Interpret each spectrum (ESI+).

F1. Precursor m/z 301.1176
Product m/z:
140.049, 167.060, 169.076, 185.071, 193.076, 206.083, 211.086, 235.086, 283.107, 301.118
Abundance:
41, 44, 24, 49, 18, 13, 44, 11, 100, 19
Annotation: [M+H]+ of C16H16N2O4; best candidate, uncertain: 3,4,5-trihydroxy-1-(9H-pyrido[3,4-b]indol-1-yl)pentan-1-one, O=C(CC(O)C(O)CO)c1nccc2c1[nH]c1ccccc12. Likely class: Harmala alkaloids. Estimated probability 0.55. It comes off at 88 s.
Candidates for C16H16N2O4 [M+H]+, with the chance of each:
3,4,5-trihydroxy-1-(9H-pyrido[3,4-b]indol-1-yl)pentan-1-one, O=C(CC(O)C(O)CO)c1nccc2c1[nH]c1ccccc12, p=0.55
not listed, p=0.45
Peak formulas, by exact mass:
140.049: C10H6N+
167.060: C11H7N2+
169.076: C11H9N2+
185.071: C11H9N2O+
193.076: C13H9N2+
206.083: C14H10N2+•
211.086: C13H11N2O+
235.086: C15H11N2O+
283.107: C16H15N2O3+
301.118: C16H17N2O4+ precursor

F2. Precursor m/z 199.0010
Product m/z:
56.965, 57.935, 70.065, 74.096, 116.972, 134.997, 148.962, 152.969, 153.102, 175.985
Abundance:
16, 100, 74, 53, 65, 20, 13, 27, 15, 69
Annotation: Reads as inorganic or metal-containing ion. Estimated probability 0.80. It comes off at 90 s.

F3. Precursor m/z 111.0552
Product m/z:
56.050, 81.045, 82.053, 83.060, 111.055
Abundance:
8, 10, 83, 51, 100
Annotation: Likely Imidazole-4-acetaldehyde, O=CCc1c[nH]cn1 (C5H6N2O, [M+H]+). Likely class: Azoles. Estimated probability 0.82. It comes off at 92 s.
Candidates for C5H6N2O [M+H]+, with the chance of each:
Imidazole-4-acetaldehyde, O=CCc1c[nH]cn1, p=0.82
not listed, p=0.18
Peak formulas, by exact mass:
56.050: C3H6N+
81.045: C4H5N2+
83.060: C4H7N2+
111.055: C5H7N2O+ precursor

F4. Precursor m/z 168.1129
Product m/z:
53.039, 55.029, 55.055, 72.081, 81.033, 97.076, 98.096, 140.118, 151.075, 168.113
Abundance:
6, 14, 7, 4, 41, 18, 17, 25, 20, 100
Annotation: C8H14N3O+; most likely C8H13N3O as [M+H]+. No structure assigned. Estimated probability 0.84. It comes off at 93 s.
Peak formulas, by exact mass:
53.039: C4H5+
55.029: C2H3N2+
55.055: C4H7+
72.081: C4H10N+
81.033: C5H5O+
97.076: C5H9N2+
98.096: C6H12N+
140.118: C7H14N3+
168.113: C8H14N3O+ precursor

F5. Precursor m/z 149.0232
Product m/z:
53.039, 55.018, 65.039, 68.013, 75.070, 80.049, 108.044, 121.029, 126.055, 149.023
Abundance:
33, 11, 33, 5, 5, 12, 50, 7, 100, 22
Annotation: Ion formula C8H5O3+; adduct and structure open. Some main peaks are unassigned, so the spectrum may be mixed. It comes off at 94 s.

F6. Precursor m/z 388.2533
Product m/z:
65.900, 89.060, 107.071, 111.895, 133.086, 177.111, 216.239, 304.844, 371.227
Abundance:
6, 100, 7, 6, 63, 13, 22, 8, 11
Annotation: Likely Octaethylene glycol, OCCOCCOCCOCCOCCOCCOCCOCCO (C16H34O9, [M+NH4]+). Likely class: Organooxygen compounds. Estimated probability 0.89. It comes off at 94 s.
Candidates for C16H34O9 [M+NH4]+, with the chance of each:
Octaethylene glycol, OCCOCCOCCOCCOCCOCCOCCOCCO, p=0.89
not listed, p=0.11
Peak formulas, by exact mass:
89.060: C4H9O2+ (*CCOCCO)
107.071: C4H11O3+ (*OCCOCCO)
133.086: C6H13O3+ (*CCOCCOCCO)
177.111: C8H17O4+ (*CCOCCOCCOCCO)
371.227: C16H35O9+

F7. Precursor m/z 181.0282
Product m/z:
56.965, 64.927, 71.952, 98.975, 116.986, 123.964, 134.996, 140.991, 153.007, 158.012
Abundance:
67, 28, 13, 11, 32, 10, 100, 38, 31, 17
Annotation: Likely calcium adduct ion: CaC6H9N2O2+. Estimated probability 0.56. It comes off at 96 s.

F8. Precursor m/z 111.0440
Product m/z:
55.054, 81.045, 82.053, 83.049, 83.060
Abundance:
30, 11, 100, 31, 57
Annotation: Tentative composition C6H7O2+. It comes off at 102 s.

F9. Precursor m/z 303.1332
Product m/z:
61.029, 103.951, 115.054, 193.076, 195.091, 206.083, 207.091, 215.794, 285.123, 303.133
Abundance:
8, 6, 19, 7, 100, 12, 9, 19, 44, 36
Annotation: [M+H]+ of C16H18N2O4; best candidate, uncertain: Aspergillspin B, OCC(O)C(O)CC(O)c1nccc2c1[nH]c1ccccc12. Estimated probability 0.50. It comes off at 112 s.
Candidates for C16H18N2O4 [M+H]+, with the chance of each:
Aspergillspin B, OCC(O)C(O)CC(O)c1nccc2c1[nH]c1ccccc12, p=0.50
not listed, p=0.50
Peak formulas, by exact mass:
61.029: C2H5O2+
115.054: C9H7+
193.076: C13H9N2+
195.091: C13H11N2+
206.083: C14H10N2+•
207.091: C14H11N2+
285.123: C16H17N2O3+
303.133: C16H19N2O4+ precursor

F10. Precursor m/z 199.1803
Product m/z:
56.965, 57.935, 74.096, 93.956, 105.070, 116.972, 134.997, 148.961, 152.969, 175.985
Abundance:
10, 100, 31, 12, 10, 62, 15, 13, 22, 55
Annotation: Tentative composition C11H23N2O+. This spectrum alone may not be enough to confirm it. Some main peaks are unassigned, so the spectrum may be mixed. It comes off at 113 s.

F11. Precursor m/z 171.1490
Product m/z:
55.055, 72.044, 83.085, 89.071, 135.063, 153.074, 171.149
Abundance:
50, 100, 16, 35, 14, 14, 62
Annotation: [M+H]+ of C9H18N2O; best candidate, uncertain: 3-Cyclohexyl-1,1-dimethylurea, CN(C)C(=O)NC1CCCCC1. Estimated probability 0.70. It comes off at 115 s.
Candidates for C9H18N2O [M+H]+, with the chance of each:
3-Cyclohexyl-1,1-dimethylurea, CN(C)C(=O)NC1CCCCC1, p=0.70
not listed, p=0.30
Peak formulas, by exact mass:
55.055: C4H7+
72.044: C3H6NO+
83.085: C6H11+
89.071: C3H9N2O+
171.149: C9H19N2O+ precursor

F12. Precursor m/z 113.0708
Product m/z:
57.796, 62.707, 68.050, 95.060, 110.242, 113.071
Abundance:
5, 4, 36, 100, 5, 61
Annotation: C5H9N2O+; most likely C5H8N2O as [M+H]+. No structure assigned. Estimated probability 0.94. It comes off at 118 s.
Peak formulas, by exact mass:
68.050: C4H6N+
95.060: C5H7N2+
113.071: C5H9N2O+ precursor

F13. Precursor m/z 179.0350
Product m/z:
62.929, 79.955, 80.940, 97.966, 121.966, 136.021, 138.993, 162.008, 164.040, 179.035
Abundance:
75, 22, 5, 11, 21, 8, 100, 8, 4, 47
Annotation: Reads as inorganic or metal-containing ion. Estimated probability 0.80. It comes off at 119 s.

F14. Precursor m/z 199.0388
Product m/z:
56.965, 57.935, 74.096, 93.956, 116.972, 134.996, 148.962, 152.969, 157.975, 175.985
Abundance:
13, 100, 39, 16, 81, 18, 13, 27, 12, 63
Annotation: Reads as inorganic or metal-containing ion. Estimated probability 0.80. It comes off at 120 s.

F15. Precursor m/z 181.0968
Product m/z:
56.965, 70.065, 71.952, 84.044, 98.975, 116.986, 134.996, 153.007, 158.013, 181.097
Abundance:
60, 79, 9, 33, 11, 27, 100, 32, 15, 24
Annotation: Tentative composition C9H13N2O2+. May be an in-source fragment. Some main peaks are unassigned, so the spectrum may be mixed. It comes off at 128 s.

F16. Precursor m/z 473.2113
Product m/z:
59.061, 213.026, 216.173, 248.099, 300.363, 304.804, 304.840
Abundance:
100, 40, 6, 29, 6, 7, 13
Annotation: C20H30N6NaO6+; most likely C10H15N3O3 as [2M+Na]+. No structure assigned. Likely class: Carboxylic acids and derivatives. Another ion of the same compound would help confirm this. Estimated probability 0.81. It comes off at 128 s.
Peak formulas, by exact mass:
59.061: C2H7N2+
213.026: C6H5N4O5+
216.173: C13H23NNa+
248.099: C7H14N5O5+

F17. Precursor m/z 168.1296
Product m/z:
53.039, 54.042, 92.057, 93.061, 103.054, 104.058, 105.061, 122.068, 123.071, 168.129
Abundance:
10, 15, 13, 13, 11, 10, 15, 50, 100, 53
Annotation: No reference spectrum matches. No confident formula. It comes off at 129 s.

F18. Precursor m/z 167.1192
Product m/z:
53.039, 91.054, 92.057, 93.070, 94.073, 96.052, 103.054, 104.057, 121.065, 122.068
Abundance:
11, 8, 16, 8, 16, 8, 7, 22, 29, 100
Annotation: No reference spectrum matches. No confident formula. By mass alone: 121.065 C8H9O+, 93.070 C7H9+, 91.054 C7H7+, 53.039 C4H5+. It comes off at 129 s.

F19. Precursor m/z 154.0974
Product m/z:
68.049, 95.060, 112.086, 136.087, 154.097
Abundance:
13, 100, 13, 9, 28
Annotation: Likely N-Acetylhistamine, CC(=O)NCCc1c[nH]cn1 (C7H11N3O, [M+H]+). Estimated probability 0.87. It comes off at 129 s.
Candidates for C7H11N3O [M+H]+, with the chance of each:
N-Acetylhistamine, CC(=O)NCCc1c[nH]cn1, p=0.87
not listed, p=0.13
Peak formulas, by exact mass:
68.049: C4H6N+
95.060: C5H7N2+ (*CCc1c[nH]cn1)
112.086: C5H10N3+
136.087: C7H10N3+
154.097: C7H12N3O+ precursor

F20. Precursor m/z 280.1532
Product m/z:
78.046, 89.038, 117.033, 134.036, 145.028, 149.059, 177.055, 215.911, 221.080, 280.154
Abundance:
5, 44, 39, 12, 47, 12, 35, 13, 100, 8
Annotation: [M]+ of C15H22NO4; best candidate, uncertain: Feruloylcholine, COc1cc(C=CC(=O)OCC[N+](C)(C)C)ccc1O. Likely class: Cinnamic acids and derivatives. Estimated probability 0.56. It comes off at 130 s.
Candidates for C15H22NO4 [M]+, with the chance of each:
Feruloylcholine, COc1cc(C=CC(=O)OCC[N+](C)(C)C)ccc1O, p=0.56
COc1ccc(C=CC(=O)OCC[N+](C)(C)C)cc1O, p=0.04
not listed, p=0.40
Peak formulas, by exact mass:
89.038: C7H5+
117.033: C8H5O+
134.036: C8H6O2+•
145.028: C9H5O2+
149.059: C9H9O2+
177.055: C10H9O3+
221.080: C12H13O4+
280.154: C15H22NO4+ precursor

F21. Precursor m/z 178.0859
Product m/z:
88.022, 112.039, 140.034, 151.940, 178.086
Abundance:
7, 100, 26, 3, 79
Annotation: C10H12NO2+; most likely C10H11NO2 as [M+H]+. No structure assigned. Estimated probability 0.90. It comes off at 130 s.
Candidates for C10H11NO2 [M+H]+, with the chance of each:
4-methyl-4-azatricyclo[5.2.1.02,6]dec-8-ene-3,5-dione, CN1C(=O)C2C3C=CC(C3)C2C1=O, p=0.11
not listed, p=0.89
Peak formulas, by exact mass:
112.039: C5H6NO2+
178.086: C10H12NO2+ precursor

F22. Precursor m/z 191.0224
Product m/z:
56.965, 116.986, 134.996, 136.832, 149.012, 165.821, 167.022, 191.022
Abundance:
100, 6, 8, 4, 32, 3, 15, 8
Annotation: Likely calcium adduct ion: CaC5H11O5+. Estimated probability 0.81. It comes off at 141 s.

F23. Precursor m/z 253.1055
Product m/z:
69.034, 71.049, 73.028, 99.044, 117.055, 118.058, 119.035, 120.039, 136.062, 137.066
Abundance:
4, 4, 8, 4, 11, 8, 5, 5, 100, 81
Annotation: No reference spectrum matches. No confident formula. By mass alone: 136.062 C5H6N5+, 119.035 C5H3N4+, 117.055 C5H9O3+, 73.028 C3H5O2+. Often a marker: 136.062 (protonated adenine); isomers are possible. It comes off at 142 s.

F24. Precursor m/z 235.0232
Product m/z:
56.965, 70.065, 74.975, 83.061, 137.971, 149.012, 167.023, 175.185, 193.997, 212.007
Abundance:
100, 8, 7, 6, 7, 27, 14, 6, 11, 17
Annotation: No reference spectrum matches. No confident formula. By mass alone: 83.061 C4H7N2+. It comes off at 144 s.

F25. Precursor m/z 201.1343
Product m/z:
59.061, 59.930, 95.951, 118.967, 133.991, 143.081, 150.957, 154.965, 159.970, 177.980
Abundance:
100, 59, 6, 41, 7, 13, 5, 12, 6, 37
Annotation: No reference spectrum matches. No confident formula. By mass alone: 143.081 C6H11N2O2+, 59.061 C2H7N2+. It comes off at 147 s.

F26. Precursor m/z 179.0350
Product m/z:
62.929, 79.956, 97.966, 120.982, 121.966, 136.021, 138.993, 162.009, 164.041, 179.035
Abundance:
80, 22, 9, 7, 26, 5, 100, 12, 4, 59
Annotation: Reads as inorganic or metal-containing ion. Estimated probability 0.80. It comes off at 149 s.

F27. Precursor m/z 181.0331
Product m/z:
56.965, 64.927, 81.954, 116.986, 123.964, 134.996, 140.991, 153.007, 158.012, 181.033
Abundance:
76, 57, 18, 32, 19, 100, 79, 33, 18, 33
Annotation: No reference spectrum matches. No confident formula. It comes off at 149 s.

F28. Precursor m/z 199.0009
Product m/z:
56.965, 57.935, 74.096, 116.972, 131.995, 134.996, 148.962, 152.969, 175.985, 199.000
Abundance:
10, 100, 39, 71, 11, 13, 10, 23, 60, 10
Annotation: Reads as inorganic or metal-containing ion. Estimated probability 0.80. It comes off at 151 s.

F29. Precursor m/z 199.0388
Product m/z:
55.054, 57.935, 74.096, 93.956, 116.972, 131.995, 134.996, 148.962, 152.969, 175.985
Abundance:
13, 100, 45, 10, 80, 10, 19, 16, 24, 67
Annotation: Reads as inorganic or metal-containing ion. Estimated probability 0.80. It comes off at 152 s.

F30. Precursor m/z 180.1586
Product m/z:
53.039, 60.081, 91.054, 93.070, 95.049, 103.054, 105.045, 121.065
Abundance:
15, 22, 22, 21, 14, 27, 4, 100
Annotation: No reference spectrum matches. No confident formula. By mass alone: 60.081 C3H10N+. It comes off at 154 s.

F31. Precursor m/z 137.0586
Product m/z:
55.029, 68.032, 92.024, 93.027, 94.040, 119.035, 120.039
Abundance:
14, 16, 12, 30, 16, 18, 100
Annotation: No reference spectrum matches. No confident formula. By mass alone: 94.040 C4H4N3+, 92.024 C4H2N3+. It comes off at 156 s.

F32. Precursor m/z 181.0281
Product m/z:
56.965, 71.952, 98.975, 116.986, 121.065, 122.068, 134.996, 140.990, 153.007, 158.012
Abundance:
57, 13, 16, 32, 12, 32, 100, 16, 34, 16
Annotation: Likely calcium adduct ion: CaC6H9N2O2+. Estimated probability 0.56. It comes off at 157 s.

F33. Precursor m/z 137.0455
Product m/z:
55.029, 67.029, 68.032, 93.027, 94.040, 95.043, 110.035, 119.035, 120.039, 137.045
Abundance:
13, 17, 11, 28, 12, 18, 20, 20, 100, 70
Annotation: C5H5N4O+; most likely C5H4N4O as [M+H]+. No structure assigned. It comes off at 158 s.

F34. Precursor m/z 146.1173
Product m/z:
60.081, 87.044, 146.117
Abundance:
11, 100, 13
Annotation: Ion formula C7H16NO2+; adduct and structure open. Estimated probability 1.00. It comes off at 159 s.
Candidates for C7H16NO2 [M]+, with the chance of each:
Deoxycarnitine, C[N+](C)(C)CCCC(=O)O, p=0.41
Acetylcholine, CC(=O)OCC[N+](C)(C)C, p=0.32
not listed, p=0.27
Peak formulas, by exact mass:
60.081: C3H10N+
87.044: C4H7O2+
146.117: C7H16NO2+ precursor

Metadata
Acquired on: Q Exactive
Study design: Beer samples from 29 beers were analyzed in replicates by untargeted LC-MS metabolomics as part of a course. This run is a pooled MS2 quality control sample in positive mode.
This injection: run type: pooled QC; method: positive mode, MS2
Study: "BeerOmics" Cold Spring Harbor metabolomics course
Tags: beeromics, beer
Repository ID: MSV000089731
